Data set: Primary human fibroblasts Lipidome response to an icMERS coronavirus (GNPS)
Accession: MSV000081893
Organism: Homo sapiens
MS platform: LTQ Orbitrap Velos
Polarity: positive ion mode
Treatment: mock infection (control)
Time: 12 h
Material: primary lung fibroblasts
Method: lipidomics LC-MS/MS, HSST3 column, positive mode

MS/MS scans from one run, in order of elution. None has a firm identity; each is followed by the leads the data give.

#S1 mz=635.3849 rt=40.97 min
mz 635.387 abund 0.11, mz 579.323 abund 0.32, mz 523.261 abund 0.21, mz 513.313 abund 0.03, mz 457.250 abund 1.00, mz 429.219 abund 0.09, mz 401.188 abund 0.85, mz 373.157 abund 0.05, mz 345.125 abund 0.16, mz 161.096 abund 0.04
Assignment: Mass differences fit C4H8 to 579.323. Formula candidates: C39H56O5P+ (score 0.12, explains 100%). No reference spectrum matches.

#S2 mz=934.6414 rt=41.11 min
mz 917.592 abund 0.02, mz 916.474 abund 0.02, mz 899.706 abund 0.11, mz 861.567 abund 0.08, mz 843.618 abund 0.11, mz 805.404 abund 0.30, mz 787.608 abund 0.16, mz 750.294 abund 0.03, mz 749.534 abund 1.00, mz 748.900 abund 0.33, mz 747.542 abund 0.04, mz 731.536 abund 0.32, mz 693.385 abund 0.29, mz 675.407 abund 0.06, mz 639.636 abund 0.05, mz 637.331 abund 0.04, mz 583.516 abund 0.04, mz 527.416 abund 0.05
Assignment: Best ion formula, uncertain: C56H88NO10+. This scan alone may not settle the call.
Assigned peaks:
- 843.618 = C54H83O7+ loss of C2H5NO3
- 749.534 = C47H73O7+ loss of C9H15NO3
- 747.542 = C44H75O9+ loss of C12H13NO
- 731.536 = C43H73NO8+•
- 693.385 = C40H55NO9+•
- 675.407 = C38H59O10+

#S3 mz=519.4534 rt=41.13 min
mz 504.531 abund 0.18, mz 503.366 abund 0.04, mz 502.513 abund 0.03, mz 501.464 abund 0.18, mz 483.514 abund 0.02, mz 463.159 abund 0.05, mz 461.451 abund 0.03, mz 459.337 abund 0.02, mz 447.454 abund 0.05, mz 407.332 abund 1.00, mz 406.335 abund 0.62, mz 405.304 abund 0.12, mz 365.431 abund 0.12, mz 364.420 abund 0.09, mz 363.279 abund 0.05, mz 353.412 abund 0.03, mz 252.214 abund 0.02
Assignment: Best ion formula, uncertain: C30H64O4P+.

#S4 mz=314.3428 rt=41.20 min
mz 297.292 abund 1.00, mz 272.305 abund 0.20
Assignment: Best ion formula, uncertain: C20H44NO+. This scan alone may not settle the call.

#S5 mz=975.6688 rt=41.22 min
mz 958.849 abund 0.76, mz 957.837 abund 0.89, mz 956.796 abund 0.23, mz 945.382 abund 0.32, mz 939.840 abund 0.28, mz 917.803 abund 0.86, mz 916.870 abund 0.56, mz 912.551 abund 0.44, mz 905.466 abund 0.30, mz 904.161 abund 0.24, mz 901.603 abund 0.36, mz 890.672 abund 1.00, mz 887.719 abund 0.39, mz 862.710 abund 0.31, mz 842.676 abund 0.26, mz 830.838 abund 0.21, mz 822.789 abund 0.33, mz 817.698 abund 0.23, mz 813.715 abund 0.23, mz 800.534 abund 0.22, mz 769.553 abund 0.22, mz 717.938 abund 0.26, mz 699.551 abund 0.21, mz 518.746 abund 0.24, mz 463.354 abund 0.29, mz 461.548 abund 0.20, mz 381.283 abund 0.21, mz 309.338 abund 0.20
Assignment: Best ion formula, uncertain: C58H91N2O10+. Another ion of the same compound would help confirm this. Some main peaks are unassigned, so the spectrum may be mixed.

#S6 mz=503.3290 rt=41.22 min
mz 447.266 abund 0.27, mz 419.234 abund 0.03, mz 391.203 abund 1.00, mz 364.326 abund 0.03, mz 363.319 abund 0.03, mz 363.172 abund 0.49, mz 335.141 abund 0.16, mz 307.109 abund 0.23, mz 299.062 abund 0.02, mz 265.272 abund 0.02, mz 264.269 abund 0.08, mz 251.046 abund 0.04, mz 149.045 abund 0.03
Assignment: Tentatively bis(2,4-ditert-butylphenyl) ethyl phosphate, CCOP(=O)(Oc1ccc(C(C)(C)C)cc1C(C)(C)C)Oc1ccc(C(C)(C)C)cc1C(C)(C)C or a related isomer (C30H47O4P, [M+H]+). Likely class: Organic phosphoric acids and derivatives.
Assigned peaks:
- 447.266 = C26H40O4P+ loss of C4H8
- 391.203 = C22H32O4P+ loss of C8H16
- 363.172 = C20H28O4P+ loss of C10H20
- 335.141 = C18H24O4P+ loss of C12H24
- 307.109 = C16H20O4P+ loss of C14H28
Chance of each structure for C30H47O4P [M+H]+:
- 47% bis(2,4-ditert-butylphenyl) ethyl phosphate, CCOP(=O)(Oc1ccc(C(C)(C)C)cc1C(C)(C)C)Oc1ccc(C(C)(C)C)cc1C(C)(C)C
- 53% none of these

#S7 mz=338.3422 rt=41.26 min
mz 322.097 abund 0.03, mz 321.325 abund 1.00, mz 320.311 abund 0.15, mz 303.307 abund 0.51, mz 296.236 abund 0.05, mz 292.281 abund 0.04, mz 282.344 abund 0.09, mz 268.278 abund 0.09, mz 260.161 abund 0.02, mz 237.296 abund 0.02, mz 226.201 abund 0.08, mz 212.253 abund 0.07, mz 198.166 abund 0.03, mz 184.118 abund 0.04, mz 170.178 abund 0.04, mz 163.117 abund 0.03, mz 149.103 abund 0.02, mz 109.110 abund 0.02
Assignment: Best ion formula, uncertain: C22H44NO+.

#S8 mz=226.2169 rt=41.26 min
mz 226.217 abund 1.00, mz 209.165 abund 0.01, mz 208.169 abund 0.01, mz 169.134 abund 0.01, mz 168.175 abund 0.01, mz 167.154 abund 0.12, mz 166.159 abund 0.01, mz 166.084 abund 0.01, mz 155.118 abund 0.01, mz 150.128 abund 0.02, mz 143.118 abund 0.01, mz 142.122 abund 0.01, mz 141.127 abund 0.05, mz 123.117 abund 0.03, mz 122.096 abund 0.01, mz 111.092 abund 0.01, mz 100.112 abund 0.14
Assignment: Best ion formula, uncertain: C14H28NO+. This spectrum alone may not be enough to confirm it.
Assigned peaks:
- 226.217 = C14H28NO+ precursor
- 168.175 = C11H22N+ loss of C3H6O
- 166.159 = C11H20N+ loss of C3H8O
- 142.122 = C8H16NO+ loss of C6H12
- 141.127 = C9H17O+ loss of C5H11N
- 123.117 = C9H15+ loss of C5H13NO
- 122.096 = C8H12N+ loss of C6H16O
- 100.112 = C6H14N+ loss of C8H14O

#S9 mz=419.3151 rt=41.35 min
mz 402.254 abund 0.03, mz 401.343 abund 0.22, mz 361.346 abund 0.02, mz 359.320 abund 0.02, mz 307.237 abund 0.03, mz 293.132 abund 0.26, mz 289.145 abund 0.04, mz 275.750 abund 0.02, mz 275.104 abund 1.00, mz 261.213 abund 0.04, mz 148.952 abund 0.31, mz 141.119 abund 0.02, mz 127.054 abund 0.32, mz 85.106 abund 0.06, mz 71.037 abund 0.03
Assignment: Composition C26H43O4+; not identified further. This scan alone may not settle the call. Some main peaks are unassigned, so the spectrum may be mixed.

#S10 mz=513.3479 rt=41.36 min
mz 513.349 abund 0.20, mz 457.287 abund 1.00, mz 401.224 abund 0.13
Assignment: Best ion formula, uncertain: C32H50O3P+.
Assigned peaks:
- 513.349 = C32H50O3P+ precursor
- 457.287 = C28H42O3P+ loss of C4H8
- 401.224 = C24H34O3P+ loss of C8H16
Chance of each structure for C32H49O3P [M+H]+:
- 12% CC(C)COp1oc2c(C(C)(C)C)cc(C(C)(C)C)cc2c2cc(C(C)(C)C)cc(C(C)(C)C)c2o1
- 8% CCCCOp1oc2c(C(C)(C)C)cc(C(C)(C)C)cc2c2cc(C(C)(C)C)cc(C(C)(C)C)c2o1 (in silico)
- 4% CC(C)COp1oc2c(CC(C)C)cc(CC(C)C)cc2c2cc(CC(C)C)cc(CC(C)C)c2o1
- 76% none of these

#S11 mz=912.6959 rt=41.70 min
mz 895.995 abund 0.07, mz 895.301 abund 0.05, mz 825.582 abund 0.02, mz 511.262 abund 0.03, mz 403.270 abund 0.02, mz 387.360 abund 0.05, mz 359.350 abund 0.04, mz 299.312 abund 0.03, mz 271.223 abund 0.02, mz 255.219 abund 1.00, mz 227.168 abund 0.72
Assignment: Composition C48H98NO14+; not identified further. This scan alone may not settle the call.
Assigned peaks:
- 387.360 = C27H47O+
- 227.168 = C16H21N+•

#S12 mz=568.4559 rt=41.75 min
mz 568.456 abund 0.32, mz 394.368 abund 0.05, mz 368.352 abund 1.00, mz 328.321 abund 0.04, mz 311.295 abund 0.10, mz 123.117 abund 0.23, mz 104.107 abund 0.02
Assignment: Ion C33H62NO6+, likely [M+H]+ of C33H61NO6; structure open.
Assigned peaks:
- 568.456 = C33H62NO6+ precursor
- 394.368 = C25H48NO2+ loss of C8H14O4
- 368.352 = C23H46NO2+
- 311.295 = C20H39O2+
- 123.117 = C9H15+
Chance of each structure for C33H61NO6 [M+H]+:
- 21% CCCCCCCCCCCCCCCCCC(=O)OCCN1C(C)(C)CC(OC(=O)CCC(=O)O)CC1(C)C (in silico)
- 79% none of these

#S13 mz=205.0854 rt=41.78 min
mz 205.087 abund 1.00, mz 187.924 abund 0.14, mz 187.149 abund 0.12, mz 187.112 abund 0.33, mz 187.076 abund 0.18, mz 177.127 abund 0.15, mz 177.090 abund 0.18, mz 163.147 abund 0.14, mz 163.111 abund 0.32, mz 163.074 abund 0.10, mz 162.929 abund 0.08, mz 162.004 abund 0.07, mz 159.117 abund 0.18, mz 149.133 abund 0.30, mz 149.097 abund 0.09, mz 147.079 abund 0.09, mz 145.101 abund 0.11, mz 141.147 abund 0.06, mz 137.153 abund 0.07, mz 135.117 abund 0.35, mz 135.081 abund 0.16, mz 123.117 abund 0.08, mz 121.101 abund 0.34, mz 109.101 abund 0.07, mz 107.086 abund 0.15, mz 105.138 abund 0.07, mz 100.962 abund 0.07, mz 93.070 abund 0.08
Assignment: Best ion formula, uncertain: C12H13O3+.

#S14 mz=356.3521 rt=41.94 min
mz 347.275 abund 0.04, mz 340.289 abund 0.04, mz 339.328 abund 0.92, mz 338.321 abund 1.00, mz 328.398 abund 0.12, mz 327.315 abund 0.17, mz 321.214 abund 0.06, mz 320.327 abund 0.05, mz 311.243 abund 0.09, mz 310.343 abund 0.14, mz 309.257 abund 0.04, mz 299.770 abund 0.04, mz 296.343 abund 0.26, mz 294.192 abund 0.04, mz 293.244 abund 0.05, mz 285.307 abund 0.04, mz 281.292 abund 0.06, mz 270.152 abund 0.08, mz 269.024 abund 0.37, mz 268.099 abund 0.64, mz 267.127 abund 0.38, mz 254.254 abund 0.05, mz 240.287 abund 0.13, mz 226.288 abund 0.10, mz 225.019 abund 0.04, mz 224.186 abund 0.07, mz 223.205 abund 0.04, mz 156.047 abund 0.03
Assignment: Composition C22H46NO2+; not identified further.

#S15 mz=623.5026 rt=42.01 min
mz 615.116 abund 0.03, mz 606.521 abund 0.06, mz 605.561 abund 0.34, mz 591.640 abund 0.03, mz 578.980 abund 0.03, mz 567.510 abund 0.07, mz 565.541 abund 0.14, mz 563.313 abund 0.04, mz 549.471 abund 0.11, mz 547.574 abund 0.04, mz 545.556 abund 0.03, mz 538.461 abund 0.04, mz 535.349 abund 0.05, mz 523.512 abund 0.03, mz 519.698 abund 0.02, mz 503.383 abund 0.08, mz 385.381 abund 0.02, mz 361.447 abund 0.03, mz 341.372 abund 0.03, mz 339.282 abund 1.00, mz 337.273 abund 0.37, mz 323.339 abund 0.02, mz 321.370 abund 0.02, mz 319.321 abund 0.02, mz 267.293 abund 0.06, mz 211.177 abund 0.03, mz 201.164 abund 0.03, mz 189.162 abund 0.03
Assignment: Best ion formula, uncertain: C41H67O4+. Some main peaks are unassigned, so the spectrum may be mixed.

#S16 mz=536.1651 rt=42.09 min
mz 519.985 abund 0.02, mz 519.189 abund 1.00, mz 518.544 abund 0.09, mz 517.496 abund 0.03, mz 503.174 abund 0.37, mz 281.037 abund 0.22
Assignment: Likely siloxane background ion. This scan alone may not settle the call.

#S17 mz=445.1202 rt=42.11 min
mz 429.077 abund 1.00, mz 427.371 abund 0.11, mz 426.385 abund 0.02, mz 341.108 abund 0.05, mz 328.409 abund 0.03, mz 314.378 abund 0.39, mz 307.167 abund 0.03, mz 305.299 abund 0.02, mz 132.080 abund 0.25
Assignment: Likely siloxane background ion. This scan alone may not settle the call.

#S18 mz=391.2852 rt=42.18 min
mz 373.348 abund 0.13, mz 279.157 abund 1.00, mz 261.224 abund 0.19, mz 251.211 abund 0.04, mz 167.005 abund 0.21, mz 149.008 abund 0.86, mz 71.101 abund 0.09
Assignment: Composition C24H39O4+; not identified further. This scan alone may not settle the call. Some main peaks are unassigned, so the spectrum may be mixed.

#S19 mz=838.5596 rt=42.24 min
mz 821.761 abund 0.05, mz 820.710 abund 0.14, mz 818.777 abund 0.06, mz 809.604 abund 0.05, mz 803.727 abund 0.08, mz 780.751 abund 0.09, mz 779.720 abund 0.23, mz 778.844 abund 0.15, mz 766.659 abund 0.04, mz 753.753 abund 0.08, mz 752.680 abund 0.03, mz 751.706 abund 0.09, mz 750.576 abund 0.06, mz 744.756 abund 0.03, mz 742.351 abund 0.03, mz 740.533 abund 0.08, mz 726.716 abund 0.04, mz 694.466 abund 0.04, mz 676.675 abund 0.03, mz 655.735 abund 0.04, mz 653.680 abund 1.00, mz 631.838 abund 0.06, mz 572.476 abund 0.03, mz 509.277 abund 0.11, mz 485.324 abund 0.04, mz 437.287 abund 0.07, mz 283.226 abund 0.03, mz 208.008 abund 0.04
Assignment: Best ion formula, uncertain: C46H81NO10P+. Some main peaks are unassigned, so the spectrum may be mixed.
